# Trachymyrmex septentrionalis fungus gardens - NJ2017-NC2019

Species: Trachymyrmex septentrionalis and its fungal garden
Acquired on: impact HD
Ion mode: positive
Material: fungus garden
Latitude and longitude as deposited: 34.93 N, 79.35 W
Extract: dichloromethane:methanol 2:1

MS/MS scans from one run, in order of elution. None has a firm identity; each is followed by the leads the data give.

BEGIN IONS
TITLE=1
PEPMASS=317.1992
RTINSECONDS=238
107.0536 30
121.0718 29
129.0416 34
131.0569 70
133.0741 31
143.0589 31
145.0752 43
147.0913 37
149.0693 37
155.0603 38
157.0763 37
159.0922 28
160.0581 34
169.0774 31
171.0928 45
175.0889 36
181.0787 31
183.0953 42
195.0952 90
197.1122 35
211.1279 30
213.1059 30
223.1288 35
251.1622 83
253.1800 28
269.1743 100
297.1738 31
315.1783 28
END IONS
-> Small ions: 157.0763 C10H9N2+, 147.0913 C9H11N2+.

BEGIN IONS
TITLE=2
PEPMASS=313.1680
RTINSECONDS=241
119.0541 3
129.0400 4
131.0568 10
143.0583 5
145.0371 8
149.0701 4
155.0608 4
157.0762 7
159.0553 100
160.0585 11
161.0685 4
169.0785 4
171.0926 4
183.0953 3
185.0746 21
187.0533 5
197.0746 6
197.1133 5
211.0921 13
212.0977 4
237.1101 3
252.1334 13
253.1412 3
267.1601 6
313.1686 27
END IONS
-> Candidate ion formulas, none certain: C15H26N2O3P+, score 0.19. Small ions: 157.0762 C10H9N2+.

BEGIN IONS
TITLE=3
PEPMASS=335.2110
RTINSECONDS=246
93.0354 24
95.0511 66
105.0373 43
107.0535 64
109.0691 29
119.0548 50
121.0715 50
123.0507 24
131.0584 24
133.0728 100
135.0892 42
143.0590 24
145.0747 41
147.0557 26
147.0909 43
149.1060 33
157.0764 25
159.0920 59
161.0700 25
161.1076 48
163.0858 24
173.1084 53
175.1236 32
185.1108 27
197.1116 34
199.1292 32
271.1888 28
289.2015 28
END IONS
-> Small ions: 161.1076 C10H13N2+, 157.0764 C10H9N2+.

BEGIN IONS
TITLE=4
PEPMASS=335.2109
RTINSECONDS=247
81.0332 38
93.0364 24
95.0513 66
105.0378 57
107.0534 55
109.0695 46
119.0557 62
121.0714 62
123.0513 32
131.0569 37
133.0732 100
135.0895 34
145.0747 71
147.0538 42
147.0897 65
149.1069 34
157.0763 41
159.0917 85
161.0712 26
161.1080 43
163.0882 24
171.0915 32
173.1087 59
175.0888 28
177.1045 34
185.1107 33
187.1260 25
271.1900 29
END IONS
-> Small ions: 171.0915 C11H11N2+, 157.0763 C10H9N2+, 149.1069 C9H13N2+, 81.0332 C5H5O+.

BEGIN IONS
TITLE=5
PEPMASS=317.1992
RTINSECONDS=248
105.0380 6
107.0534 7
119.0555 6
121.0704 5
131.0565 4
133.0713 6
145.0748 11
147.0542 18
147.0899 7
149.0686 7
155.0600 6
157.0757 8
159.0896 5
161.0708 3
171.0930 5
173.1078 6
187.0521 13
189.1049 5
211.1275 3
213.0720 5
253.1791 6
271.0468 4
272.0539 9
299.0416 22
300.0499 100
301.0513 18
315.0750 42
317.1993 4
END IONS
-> Small ions: 173.1078 C11H13N2+, 157.0757 C10H9N2+.

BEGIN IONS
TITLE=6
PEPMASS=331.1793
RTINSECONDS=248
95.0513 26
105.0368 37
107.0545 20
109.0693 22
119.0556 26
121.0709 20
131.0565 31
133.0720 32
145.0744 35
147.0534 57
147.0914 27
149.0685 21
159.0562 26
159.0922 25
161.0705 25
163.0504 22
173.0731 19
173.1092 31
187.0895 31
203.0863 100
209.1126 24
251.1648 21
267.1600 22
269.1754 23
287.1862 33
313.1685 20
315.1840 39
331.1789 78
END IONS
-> Losses from the precursor: H2O to 313.1685. Small ions: 161.0705 C9H9N2O+, 147.0914 C9H11N2+.

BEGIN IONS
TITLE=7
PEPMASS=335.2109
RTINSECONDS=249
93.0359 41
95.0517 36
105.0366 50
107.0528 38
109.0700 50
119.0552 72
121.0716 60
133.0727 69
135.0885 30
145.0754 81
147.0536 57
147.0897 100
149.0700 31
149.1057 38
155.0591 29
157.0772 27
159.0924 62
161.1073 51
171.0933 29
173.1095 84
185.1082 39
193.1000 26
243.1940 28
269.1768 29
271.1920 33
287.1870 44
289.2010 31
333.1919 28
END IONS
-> Small ions: 161.1073 C10H13N2+.

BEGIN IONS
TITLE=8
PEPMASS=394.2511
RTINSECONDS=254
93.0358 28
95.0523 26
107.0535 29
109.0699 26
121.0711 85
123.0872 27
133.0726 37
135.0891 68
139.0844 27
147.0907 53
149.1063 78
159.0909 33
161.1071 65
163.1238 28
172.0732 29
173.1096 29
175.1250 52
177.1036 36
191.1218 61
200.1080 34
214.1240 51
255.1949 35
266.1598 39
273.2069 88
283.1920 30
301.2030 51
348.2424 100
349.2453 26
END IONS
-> Small ions: 161.1071 C10H13N2+.

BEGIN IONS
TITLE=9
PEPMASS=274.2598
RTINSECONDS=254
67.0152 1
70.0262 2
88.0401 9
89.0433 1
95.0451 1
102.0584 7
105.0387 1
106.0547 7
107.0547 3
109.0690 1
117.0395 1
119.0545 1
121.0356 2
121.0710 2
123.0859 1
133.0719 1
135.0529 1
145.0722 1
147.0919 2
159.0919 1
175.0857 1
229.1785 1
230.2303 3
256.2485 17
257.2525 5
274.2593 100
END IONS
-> Losses from the precursor: H2O to 256.2485.

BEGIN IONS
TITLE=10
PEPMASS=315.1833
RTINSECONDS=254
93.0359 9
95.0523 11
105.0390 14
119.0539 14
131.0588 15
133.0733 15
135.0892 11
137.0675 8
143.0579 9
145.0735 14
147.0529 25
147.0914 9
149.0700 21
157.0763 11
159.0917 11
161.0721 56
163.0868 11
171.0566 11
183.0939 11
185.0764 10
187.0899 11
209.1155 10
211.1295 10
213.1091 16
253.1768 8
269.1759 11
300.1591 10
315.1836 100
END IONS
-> Small ions: 157.0763 C10H9N2+, 147.0914 C9H11N2+.

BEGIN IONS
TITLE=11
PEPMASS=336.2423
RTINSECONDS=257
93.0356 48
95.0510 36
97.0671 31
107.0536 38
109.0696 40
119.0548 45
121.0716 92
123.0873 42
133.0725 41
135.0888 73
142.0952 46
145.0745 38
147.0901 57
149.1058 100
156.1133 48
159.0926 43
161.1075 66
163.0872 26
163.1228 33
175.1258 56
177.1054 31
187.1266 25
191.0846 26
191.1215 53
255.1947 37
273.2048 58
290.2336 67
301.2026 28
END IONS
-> Small ions: 163.1228 C10H15N2+, 161.1075 C10H13N2+.

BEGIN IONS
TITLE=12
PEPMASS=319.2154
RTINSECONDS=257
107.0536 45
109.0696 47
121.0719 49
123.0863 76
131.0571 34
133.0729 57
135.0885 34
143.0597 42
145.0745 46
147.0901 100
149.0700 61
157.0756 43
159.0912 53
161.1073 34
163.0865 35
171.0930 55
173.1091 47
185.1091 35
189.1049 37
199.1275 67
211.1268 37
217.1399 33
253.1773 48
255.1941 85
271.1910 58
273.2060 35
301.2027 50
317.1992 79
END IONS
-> Small ions: 161.1073 C10H13N2+, 157.0756 C10H9N2+.

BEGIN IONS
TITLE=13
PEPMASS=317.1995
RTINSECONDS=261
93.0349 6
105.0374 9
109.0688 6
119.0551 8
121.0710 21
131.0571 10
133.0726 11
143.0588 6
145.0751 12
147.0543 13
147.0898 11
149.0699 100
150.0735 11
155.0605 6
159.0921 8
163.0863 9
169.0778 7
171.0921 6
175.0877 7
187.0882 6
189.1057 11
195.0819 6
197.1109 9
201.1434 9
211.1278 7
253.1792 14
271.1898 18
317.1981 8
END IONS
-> Small ions: 171.0921 C11H11N2+.

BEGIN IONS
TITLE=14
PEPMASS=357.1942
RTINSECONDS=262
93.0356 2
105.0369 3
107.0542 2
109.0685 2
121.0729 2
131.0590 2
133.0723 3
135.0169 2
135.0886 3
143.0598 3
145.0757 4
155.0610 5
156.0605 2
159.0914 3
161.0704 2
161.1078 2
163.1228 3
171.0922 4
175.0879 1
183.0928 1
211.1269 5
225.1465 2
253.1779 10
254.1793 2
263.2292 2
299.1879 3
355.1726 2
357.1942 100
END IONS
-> Small ions: 171.0922 C11H11N2+, 163.1228 C10H15N2+, 145.0757 C9H9N2+.

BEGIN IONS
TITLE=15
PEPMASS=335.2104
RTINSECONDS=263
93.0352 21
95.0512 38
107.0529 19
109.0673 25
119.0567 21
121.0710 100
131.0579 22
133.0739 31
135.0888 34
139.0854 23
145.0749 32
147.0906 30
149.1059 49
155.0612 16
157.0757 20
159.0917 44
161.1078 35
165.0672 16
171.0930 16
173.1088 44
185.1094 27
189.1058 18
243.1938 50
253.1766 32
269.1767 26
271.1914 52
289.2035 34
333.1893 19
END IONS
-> Losses from the precursor: CH2O2 to 289.2035. Small ions: 161.1078 C10H13N2+, 157.0757 C10H9N2+.

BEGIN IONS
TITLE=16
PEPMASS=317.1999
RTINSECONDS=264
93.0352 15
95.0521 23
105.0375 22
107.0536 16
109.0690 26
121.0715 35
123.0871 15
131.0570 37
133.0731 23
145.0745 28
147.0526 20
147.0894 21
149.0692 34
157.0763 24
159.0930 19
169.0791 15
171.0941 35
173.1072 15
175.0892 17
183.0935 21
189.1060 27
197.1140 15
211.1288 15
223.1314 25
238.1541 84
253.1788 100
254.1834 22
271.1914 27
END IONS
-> Small ions: 173.1072 C11H13N2+, 157.0763 C10H9N2+.

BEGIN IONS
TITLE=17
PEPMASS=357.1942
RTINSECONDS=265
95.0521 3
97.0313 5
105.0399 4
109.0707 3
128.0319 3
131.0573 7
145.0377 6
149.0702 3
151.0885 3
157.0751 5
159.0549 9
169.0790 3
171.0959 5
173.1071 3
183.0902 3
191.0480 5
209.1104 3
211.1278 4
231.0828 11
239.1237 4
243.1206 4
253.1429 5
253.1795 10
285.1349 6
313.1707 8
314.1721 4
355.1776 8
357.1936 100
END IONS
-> Small ions: 173.1071 C11H13N2+, 159.0549 C9H7N2O+.

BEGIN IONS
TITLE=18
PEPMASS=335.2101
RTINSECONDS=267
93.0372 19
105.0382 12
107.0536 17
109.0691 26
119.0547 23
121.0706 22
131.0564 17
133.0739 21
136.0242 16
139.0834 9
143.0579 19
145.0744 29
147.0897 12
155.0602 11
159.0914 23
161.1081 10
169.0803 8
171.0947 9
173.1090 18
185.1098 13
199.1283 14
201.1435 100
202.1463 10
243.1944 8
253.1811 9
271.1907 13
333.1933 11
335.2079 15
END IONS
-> Not annotated.

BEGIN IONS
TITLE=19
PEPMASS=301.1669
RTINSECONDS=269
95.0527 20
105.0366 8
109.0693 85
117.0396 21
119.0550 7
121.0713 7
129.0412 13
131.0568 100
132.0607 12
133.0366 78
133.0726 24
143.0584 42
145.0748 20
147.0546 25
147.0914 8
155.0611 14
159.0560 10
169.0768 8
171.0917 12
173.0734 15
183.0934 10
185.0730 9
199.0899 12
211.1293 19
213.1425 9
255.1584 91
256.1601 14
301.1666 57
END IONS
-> Small ions: 171.0917 C11H11N2+, 147.0914 C9H11N2+.
